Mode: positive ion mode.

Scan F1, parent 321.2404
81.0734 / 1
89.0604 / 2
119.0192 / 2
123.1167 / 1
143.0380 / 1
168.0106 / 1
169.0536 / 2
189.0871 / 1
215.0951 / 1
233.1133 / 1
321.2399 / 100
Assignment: Ion formula C18H34NaO3+; adduct and structure open. This scan alone may not settle the call. RT 346 s.

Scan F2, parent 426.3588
85.0290 / 91 (C4H5O2+)
111.0852 / 11
144.0988 / 18
247.2443 / 12
339.2197 / 25
367.2827 / 12
426.3576 / 100 (C25H48NO4+ (precursor))
Assignment: Ion formula C25H48NO4+; adduct and structure open. This scan alone may not settle the call. RT 338 s.

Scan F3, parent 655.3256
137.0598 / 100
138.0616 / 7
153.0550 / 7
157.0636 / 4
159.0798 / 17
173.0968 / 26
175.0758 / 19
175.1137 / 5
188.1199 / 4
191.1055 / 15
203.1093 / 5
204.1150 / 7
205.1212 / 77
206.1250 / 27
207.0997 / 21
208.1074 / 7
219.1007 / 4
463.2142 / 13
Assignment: By mass alone: 153.0550 C8H9O3+, 137.0598 C8H9O2+. RT 354 s.

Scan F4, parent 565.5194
83.0847 / 16 (C6H11+)
95.0861 / 13 (C7H11+)
97.1005 / 17 (C7H13+)
109.1010 / 15 (C8H13+)
111.1174 / 14 (C8H15+)
121.1008 / 27 (C9H13+)
135.1170 / 38 (C10H15+)
139.1118 / 13 (C9H15O+)
149.1320 / 17 (C11H17+)
163.1480 / 17 (C12H19+)
167.1429 / 12 (C11H19O+)
181.1589 / 12 (C12H21O+)
247.2420 / 51 (C18H31+)
248.2457 / 12
265.2539 / 100
266.2566 / 17
283.2643 / 12 (C18H35O2+)
529.4960 / 17
Assignment: Ion formula C36H69O4+; adduct and structure open. RT 425 s.

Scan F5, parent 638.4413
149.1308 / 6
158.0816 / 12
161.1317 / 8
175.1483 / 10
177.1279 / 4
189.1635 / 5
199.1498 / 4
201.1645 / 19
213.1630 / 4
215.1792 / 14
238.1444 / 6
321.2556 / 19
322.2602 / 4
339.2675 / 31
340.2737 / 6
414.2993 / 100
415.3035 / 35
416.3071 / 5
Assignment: Likely formula C39H59NO6 ([M+H]+, ion C39H60NO6+). RT 405 s.

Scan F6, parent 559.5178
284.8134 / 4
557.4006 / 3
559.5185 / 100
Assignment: Ion formula C34H68N2NaO2+; adduct and structure open. Another ion of the same compound would help confirm this. RT 469 s.

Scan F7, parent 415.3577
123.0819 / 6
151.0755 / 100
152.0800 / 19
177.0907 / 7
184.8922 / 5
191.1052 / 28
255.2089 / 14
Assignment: Ranked ion formulas (unconfirmed): C28H47O2+ (41% of fragment height). Under C28H47O2+: peaks explained: 177.0907 C11H13O2+, 151.0755 C9H11O2+. RT 434 s.

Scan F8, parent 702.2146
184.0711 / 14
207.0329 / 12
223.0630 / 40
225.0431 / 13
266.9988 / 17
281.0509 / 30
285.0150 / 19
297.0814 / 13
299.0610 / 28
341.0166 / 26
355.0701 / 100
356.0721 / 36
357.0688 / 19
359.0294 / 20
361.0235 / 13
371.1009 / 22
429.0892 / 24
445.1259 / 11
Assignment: No confident match or formula. RT 493 s.

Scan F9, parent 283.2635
69.0699 / 25 (C5H9+)
79.0546 / 27 (C6H7+)
81.0704 / 57 (C6H9+)
83.0863 / 93 (C6H11+)
93.0704 / 79 (C7H9+)
95.0859 / 74 (C7H11+)
97.0649 / 57 (C6H9O+)
97.1011 / 59 (C7H13+)
107.0859 / 85 (C8H11+)
109.1010 / 38 (C8H13+)
111.0802 / 28 (C7H11O+)
111.1171 / 28 (C8H15+)
121.1013 / 99 (C9H13+)
135.1167 / 100 (C10H15+)
139.1117 / 30 (C9H15O+)
149.1319 / 63 (C11H17+)
153.1267 / 30 (C10H17O+)
163.1476 / 42
Assignment: Likely formula C18H34O2 ([M+H]+, ion C18H35O2+). Likely class: Fatty Acyls. RT 331 s.

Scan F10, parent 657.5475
109.0992 / 7
145.1015 / 7 (C11H13+)
147.1172 / 10 (C11H15+)
201.1656 / 14
215.1752 / 10
229.1990 / 8
247.2421 / 8 (C18H31+)
261.1861 / 9
265.2507 / 10
283.2658 / 6
309.2582 / 15 (C23H33+)
337.2545 / 10
355.2624 / 16 (C24H35O2+)
356.2680 / 11
357.2795 / 100 (C24H37O2+)
358.2836 / 27
359.2835 / 9
655.4893 / 15
Assignment: Tentatively CCCCCCCCC=CCCCCCCCC(=O)OC1CCC2(C)C(CCC3C2CC(O)C2(C)C(C(C)CCC(=O)O)CCC32)C1 or a related isomer (C42H72O5, [M+H]+). This scan alone may not settle the call. RT 503 s.
Ranked candidates for C42H72O5 [M+H]+: 0.20 CCCCCCCCC=CCCCCCCCC(=O)OC1CCC2(C)C(CCC3C2CC(O)C2(C)C(C(C)CCC(=O)O)CCC32)C1; 0.08 CCCCCCCCC=CCCCCCCCC(=O)OC1CC2CC(O)CCC2(C)C2CCC3(C)C(C(C)CCC(=O)O)CCC3C12; 0.06 CCCCCCCCC=CCCCCCCCC(=O)OC1CCC2(C)C(C1)CC(O)C1C2CCC2(C)C(C(C)CCC(=O)O)CCC12 (in silico); 0.66 none of these

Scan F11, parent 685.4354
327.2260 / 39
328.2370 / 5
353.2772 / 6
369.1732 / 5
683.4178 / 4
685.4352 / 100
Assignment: Ion formula probably C42H63NaO4P+. Another ion of the same compound would help confirm this. RT 430 s.

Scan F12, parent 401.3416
97.1010 / 4
109.0649 / 3
115.9631 / 6
117.9587 / 3
119.9593 / 3
137.0595 / 100 (C8H9O2+)
138.0631 / 10
149.0991 / 4
163.0757 / 16 (C10H11O2+)
177.0912 / 34 (C11H13O2+)
178.0934 / 4
178.9861 / 3
191.1058 / 13 (C12H15O2+)
193.0119 / 4
203.0208 / 3
311.2926 / 8
327.2286 / 5
397.9584 / 3
Assignment: Likely formula C27H44O2 ([M+H]+, ion C27H45O2+). This scan alone may not settle the call. RT 415 s.
Ranked candidates for C27H44O2 [M+H]+: 0.12 2,8-dimethyl-2-(4,8,12-trimethyltridecyl)chromen-6-ol, Cc1cc(O)cc2c1OC(C)(CCCC(C)CCCC(C)CCCC(C)C)C=C2; 0.05 CC(=CCCC(C)CCCC1(C)CCc2cc(O)cc(C)c2O1)CCCC(C)C; 0.04 CC(C)=CCCC(C)CCCC(C)CCCC1(C)CCc2cc(O)cc(C)c2O1; 0.03 CC(=CCCC1(C)CCc2cc(O)cc(C)c2O1)CCCC(C)CCCC(C)C; 0.76 none of these

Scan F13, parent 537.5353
281.2955 / 16 (C18H37N2+)
282.2795 / 100 (C18H36NO+)
283.2830 / 22
284.2872 / 2
299.3056 / 20 (C18H39N2O+)
300.3106 / 5
537.5347 / 3 (C34H69N2O2+ (precursor))
Assignment: Tentatively N-[2-(hexadecanoylamino)ethyl]hexadecanamide, CCCCCCCCCCCCCCCC(=O)NCCNC(=O)CCCCCCCCCCCCCCC or a related isomer (C34H68N2O2, [M+H]+). RT 477 s.
Ranked candidates for C34H68N2O2 [M+H]+: 0.68 N-[2-(hexadecanoylamino)ethyl]hexadecanamide, CCCCCCCCCCCCCCCC(=O)NCCNC(=O)CCCCCCCCCCCCCCC; 0.32 none of these

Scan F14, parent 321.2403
123.1165 / 1 (C9H15+)
319.1983 / 1
321.2396 / 100 (C18H34NaO3+ (precursor))
Assignment: Likely formula C18H34O3 ([M+Na]+, ion C18H34NaO3+). This scan alone may not settle the call. RT 344 s.

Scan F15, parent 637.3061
83.0501 / 1
147.1172 / 7 (C11H15+)
189.1642 / 1
239.0473 / 6 (C11H12O4P+)
295.1090 / 2
337.0240 / 32 (C11H15O8P2+)
338.0272 / 4
393.0866 / 38 (C15H23O8P2+)
394.0901 / 6
469.1182 / 8 (C21H27O8P2+)
470.1202 / 2
525.1807 / 39 (C25H35O8P2+)
526.1838 / 12
527.1860 / 2
581.2427 / 100 (C29H43O8P2+ loss of C4H8)
582.2460 / 35
583.2488 / 7
637.3056 / 32 (C33H51O8P2+ (precursor))
Assignment: Ion formula probably C33H51O8P2+. RT 408 s.
Ranked candidates for C33H50O8P2 [M+H]+: 0.47 CC(C)(C)c1ccc(OP2(=O)OCC3(CO2)COP(=O)(Oc2ccc(C(C)(C)C)cc2C(C)(C)C)OC3)c(C(C)(C)C)c1; 0.53 none of these

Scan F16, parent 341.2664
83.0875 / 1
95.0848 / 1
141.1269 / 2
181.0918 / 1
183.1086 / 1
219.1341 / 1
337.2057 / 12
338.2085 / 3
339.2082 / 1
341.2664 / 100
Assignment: Ion formula probably C18H38NaO4+. Another ion of the same compound would help confirm this. RT 345 s.

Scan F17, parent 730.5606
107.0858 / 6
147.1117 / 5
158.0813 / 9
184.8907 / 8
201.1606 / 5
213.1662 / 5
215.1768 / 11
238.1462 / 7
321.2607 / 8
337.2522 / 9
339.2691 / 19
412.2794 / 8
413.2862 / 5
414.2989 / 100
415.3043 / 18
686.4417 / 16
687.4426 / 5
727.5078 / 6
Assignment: By mass alone: 158.0813 C7H12NO3+, 107.0858 C8H11+. RT 481 s.

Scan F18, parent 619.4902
321.2407 / 100 (C18H34NaO3+)
322.2440 / 21
323.2467 / 2
393.9710 / 1
475.9933 / 1
477.9890 / 2
540.0065 / 5
558.0175 / 2
Assignment: Ion formula probably C36H68NaO6+. RT 345 s.

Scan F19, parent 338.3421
83.0858 / 100 (C6H11+)
93.0702 / 41 (C7H9+)
95.0860 / 78 (C7H11+)
97.0652 / 41 (C6H9O+)
97.1018 / 88 (C7H13+)
100.0757 / 61 (C5H10NO+)
107.0856 / 54 (C8H11+)
109.1014 / 45 (C8H13+)
111.0804 / 47 (C7H11O+)
111.1165 / 39 (C8H15+)
114.0915 / 62 (C6H12NO+)
121.1013 / 61 (C9H13+)
125.0960 / 44 (C8H13O+)
135.1170 / 80 (C10H15+)
149.1329 / 62 (C11H17+)
303.3056 / 39 (C22H39+ loss of H2O + NH3)
321.3153 / 39 (C22H41O+ loss of NH3)
338.3412 / 71 (C22H44NO+ (precursor))
Assignment: Likely formula C22H43NO ([M+H]+, ion C22H44NO+). Likely class: Fatty Acyls. RT 473 s.

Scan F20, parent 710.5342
158.0816 / 29 (C7H12NO3+)
159.1169 / 43 (C12H15+)
201.1642 / 15 (C15H21+)
209.1339 / 25
213.1631 / 21 (C16H21+)
215.1769 / 19
223.1476 / 14 (C17H19+)
227.1444 / 37
262.2543 / 26
319.2419 / 43 (C24H31+)
337.2531 / 80 (C24H33O+)
338.2564 / 21
339.2696 / 42
340.2775 / 12
412.2839 / 100 (C26H38NO3+)
413.2906 / 28 (C23H41O6+)
414.2986 / 87
415.3049 / 35
Assignment: Likely formula C44H71NO6 ([M+H]+, ion C44H72NO6+). This scan alone may not settle the call. RT 486 s.
Ranked candidates for C44H71NO6 [M+H]+: 0.15 CCCCCC=CCC=CCCCCCCCC(=O)OC1CCC2(C)C(CCC3C2CC(=O)C2(C)C(C(C)CCC(=O)NCC(=O)O)CCC32)C1 (in silico); 0.85 none of these

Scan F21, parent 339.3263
69.0706 / 43 (C5H9+)
81.0703 / 45 (C6H9+)
83.0862 / 93 (C6H11+)
93.0695 / 65 (C7H9+)
95.0859 / 81 (C7H11+)
97.0644 / 63 (C6H9O+)
97.1015 / 100 (C7H13+)
107.0855 / 90 (C8H11+)
109.1016 / 40 (C8H13+)
111.0807 / 39 (C7H11O+)
121.1017 / 99 (C9H13+)
125.0960 / 37 (C8H13O+)
135.1163 / 88 (C10H15+)
139.1115 / 62 (C9H15O+)
149.1325 / 83 (C11H17+)
153.1257 / 32
163.1485 / 74 (C12H19+)
177.1648 / 41 (C13H21+)
Assignment: Likely formula C22H42O2 ([M+H]+, ion C22H43O2+). RT 416 s.

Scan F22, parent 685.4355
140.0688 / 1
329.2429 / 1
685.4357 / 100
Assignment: Ion formula C42H63NaO4P+; adduct and structure open. Another ion of the same compound would help confirm this. RT 458 s.

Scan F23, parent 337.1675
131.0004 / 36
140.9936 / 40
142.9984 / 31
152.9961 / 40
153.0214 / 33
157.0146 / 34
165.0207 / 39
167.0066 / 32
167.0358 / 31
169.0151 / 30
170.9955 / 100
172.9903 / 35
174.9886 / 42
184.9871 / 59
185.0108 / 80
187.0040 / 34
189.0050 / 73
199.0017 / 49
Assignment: Likely metal adduct ion. RT 393 s.

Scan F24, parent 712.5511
147.1150 / 7
158.0814 / 17 (C7H12NO3+)
159.1175 / 11 (C12H15+)
161.1329 / 11 (C12H17+)
175.1461 / 9
199.1474 / 7 (C15H19+)
201.1640 / 17 (C15H21+)
209.1320 / 11 (C16H17+)
215.1792 / 12 (C16H23+)
227.1445 / 7
319.2418 / 19 (C24H31+)
321.2581 / 15 (C24H33+)
337.2530 / 23 (C24H33O+)
339.2679 / 33 (C24H35O+)
340.2695 / 10
412.2849 / 28 (C26H38NO3+)
414.3001 / 100 (C26H40NO3+)
415.3055 / 31
Assignment: Tentatively CCCCCC=CCC=CCCCCCCCC(=O)OC1CCC2(C)C(CCC3C2CC(O)C2(C)C(C(C)CCC(=O)NCC(=O)O)CCC32)C1 or a related isomer (C44H73NO6, [M+H]+). RT 509 s.
Ranked candidates for C44H73NO6 [M+H]+: 0.39 CCCCCC=CCC=CCCCCCCCC(=O)OC1CCC2(C)C(CCC3C2CC(O)C2(C)C(C(C)CCC(=O)NCC(=O)O)CCC32)C1; 0.03 CCCCCC=CCC=CCCCCCCCC(=O)OC1CCC2(C)C(C1)CC(O)C1C2CCC2(C)C(C(C)CCC(=O)NCC(=O)O)CCC12 (in silico); 0.58 none of these

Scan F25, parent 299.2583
71.0858 / 37 (C5H11+)
79.0543 / 19 (C6H7+)
81.0702 / 73 (C6H9+)
83.0857 / 12 (C6H11+)
91.0546 / 13 (C7H7+)
95.0858 / 60 (C7H11+)
97.1013 / 24 (C7H13+)
107.0858 / 29 (C8H11+)
109.1013 / 45 (C8H13+)
119.0856 / 18 (C9H11+)
123.1169 / 73 (C9H15+)
133.1012 / 25 (C10H13+)
135.1167 / 14 (C10H15+)
141.1274 / 100 (C9H17O+)
147.1167 / 26 (C11H15+)
169.1590 / 17 (C11H21O+)
245.2259 / 18 (C18H29+ loss of 3 H2O)
253.2551 / 15
Assignment: [M+H]+ of C18H34O3; best candidate, uncertain: 10-Oxooctadecanoic acid, CCCCCCCCC(=O)CCCCCCCCC(=O)O. Likely class: Fatty Acyls. RT 344 s.
Ranked candidates for C18H34O3 [M+H]+: 0.65 10-Oxooctadecanoic acid, CCCCCCCCC(=O)CCCCCCCCC(=O)O; 0.35 none of these
